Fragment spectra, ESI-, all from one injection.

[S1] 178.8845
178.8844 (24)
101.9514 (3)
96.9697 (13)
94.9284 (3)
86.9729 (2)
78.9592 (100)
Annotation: Likely inorganic or metal-containing ion. tR 12.7 min. Collision energy 77.

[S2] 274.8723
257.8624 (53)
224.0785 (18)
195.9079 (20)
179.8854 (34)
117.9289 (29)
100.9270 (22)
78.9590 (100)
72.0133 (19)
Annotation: Likely inorganic or metal-containing ion. tR 12.7 min. Collision energy 77.

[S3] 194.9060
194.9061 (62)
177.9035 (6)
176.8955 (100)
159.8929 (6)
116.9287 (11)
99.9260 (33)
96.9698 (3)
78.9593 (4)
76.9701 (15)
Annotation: Likely inorganic or metal-containing ion. tR 12.7 min. Collision energy 77.

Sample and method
MS platform: Thermo Orbitrap Exploris 240
Run type: pooled QC
Sample: material: Bacterial cells
Project: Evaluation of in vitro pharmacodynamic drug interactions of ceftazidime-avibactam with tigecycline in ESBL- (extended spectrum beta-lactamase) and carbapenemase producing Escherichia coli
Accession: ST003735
